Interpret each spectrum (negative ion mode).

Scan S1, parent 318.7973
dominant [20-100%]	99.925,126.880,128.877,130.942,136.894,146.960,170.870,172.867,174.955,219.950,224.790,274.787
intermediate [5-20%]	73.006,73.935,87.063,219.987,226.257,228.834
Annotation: Likely inorganic or metal-containing ion. Estimated probability 0.65. Elutes at 0.9 min. CE 40.

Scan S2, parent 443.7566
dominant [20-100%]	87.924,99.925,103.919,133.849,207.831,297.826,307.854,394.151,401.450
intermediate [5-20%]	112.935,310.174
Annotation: Likely inorganic or metal-containing ion. Estimated probability 0.80. The spectrum may be mixed. Elutes at 0.9 min. CE 40.

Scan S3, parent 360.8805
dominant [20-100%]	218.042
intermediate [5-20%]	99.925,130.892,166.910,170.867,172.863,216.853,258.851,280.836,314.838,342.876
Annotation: Likely inorganic or metal-containing ion. Estimated probability 0.65. Elutes at 0.9 min. CE 40.

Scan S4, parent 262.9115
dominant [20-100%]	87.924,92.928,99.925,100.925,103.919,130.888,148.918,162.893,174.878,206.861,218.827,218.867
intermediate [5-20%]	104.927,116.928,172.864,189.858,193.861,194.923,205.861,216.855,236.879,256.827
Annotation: Likely inorganic or metal-containing ion. Estimated probability 0.80. The spectrum may be mixed. Elutes at 0.9 min. CE 40.

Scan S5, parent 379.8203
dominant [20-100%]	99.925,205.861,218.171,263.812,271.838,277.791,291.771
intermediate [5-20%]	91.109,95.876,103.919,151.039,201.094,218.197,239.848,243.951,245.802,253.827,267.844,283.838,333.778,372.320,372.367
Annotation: Likely inorganic or metal-containing ion. Estimated probability 0.65. The spectrum may be mixed. Elutes at 0.9 min. CE 40.

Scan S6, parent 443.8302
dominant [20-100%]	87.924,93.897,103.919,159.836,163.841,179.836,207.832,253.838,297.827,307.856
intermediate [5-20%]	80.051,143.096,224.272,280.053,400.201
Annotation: Likely inorganic or metal-containing ion. Estimated probability 0.80. The spectrum may be mixed. Elutes at 0.9 min. CE 40.

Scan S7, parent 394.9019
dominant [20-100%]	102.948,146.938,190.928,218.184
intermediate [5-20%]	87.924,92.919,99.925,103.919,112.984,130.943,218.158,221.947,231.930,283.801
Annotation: Likely inorganic or metal-containing ion. Estimated probability 0.65. The spectrum may be mixed. Elutes at 0.9 min. CE 40.

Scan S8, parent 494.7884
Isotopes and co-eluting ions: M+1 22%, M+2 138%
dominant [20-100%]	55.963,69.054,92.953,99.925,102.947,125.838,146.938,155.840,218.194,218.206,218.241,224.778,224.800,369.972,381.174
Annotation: Likely inorganic or metal-containing ion. Estimated probability 0.65. Elutes at 0.9 min. CE 40.

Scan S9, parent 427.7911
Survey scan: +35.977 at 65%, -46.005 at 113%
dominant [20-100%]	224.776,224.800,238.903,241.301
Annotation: Likely inorganic or metal-containing ion. Estimated probability 0.65. Elutes at 0.9 min. CE 40.

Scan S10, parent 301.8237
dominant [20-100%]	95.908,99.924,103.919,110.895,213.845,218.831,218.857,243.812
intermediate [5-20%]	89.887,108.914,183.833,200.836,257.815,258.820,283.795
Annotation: Likely inorganic or metal-containing ion. Estimated probability 0.65. Elutes at 0.9 min. CE 40.

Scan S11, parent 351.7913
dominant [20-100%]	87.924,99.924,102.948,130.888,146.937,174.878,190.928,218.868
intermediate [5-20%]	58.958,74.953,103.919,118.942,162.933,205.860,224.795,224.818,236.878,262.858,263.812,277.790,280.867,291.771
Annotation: Likely inorganic or metal-containing ion. Estimated probability 0.80. The spectrum may be mixed. Elutes at 0.9 min. CE 40.

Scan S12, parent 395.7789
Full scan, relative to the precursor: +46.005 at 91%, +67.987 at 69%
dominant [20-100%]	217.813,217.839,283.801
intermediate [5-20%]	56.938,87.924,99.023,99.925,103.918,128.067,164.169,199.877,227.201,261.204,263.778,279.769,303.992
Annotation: Likely inorganic or metal-containing ion. Estimated probability 0.65. Elutes at 0.9 min. CE 40.

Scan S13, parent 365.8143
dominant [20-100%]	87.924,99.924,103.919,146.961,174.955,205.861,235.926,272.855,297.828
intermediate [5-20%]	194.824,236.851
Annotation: Likely inorganic or metal-containing ion. Estimated probability 0.80. The spectrum may be mixed. Elutes at 0.9 min. CE 40.

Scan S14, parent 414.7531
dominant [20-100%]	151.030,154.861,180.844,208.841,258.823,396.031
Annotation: Likely inorganic or metal-containing ion. Estimated probability 0.65. Elutes at 0.9 min. CE 40.

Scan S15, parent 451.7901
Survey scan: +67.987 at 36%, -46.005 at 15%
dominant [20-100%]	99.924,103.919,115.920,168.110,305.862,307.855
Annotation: Likely inorganic or metal-containing ion. Estimated probability 0.80. Elutes at 0.9 min. CE 40.

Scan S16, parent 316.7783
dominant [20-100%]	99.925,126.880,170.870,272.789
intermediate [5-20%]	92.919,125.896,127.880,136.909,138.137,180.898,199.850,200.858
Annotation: Likely inorganic or metal-containing ion. Estimated probability 0.80. The spectrum may be mixed. Elutes at 0.9 min. CE 40.

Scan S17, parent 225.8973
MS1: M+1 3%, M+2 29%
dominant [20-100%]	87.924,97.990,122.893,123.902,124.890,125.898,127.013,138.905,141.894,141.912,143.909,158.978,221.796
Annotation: Likely inorganic or metal-containing ion. Estimated probability 0.80. Elutes at 0.9 min. CE 40.

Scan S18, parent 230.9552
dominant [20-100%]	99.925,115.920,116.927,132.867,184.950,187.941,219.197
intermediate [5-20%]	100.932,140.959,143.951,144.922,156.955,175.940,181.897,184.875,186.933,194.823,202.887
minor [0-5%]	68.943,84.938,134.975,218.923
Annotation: Likely inorganic or metal-containing ion. Estimated probability 0.80. The spectrum may be mixed. Elutes at 0.9 min. CE 40.

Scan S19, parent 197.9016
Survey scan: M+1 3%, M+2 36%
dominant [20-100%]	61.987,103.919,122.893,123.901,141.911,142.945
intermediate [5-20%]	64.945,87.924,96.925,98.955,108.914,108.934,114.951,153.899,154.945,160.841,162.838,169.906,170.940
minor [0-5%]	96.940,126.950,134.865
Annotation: Likely inorganic or metal-containing ion. Estimated probability 0.80. Elutes at 0.9 min. CE 40.

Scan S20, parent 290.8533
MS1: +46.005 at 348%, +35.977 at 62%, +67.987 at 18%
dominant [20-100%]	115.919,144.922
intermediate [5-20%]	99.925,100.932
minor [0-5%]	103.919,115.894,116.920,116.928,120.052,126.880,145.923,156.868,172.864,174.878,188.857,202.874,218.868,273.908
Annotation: Likely inorganic or metal-containing ion. Estimated probability 0.80. Elutes at 0.9 min. CE 40.

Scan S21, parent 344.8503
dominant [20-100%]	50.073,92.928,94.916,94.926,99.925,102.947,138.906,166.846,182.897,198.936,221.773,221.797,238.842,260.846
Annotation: Likely inorganic or metal-containing ion. Estimated probability 0.65. The spectrum may be mixed. Elutes at 0.9 min. CE 40.

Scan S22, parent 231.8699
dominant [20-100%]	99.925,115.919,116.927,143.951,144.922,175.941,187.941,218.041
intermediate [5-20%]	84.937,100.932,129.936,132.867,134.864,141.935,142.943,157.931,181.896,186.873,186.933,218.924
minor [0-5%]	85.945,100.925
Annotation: Likely inorganic or metal-containing ion. Estimated probability 0.80. The spectrum may be mixed. Elutes at 0.9 min. CE 40.

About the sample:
Species: Edwardsiella tarda
MS platform: Agilent 6470A
Preparation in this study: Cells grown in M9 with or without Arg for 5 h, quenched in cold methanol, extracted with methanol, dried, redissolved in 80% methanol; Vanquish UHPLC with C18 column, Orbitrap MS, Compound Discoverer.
Material: Bacterial cells
Medium: M9 minimal medium
Strain: ATCC 15947
Time: 5 h
Treatment: exogenous L-arginine
Study: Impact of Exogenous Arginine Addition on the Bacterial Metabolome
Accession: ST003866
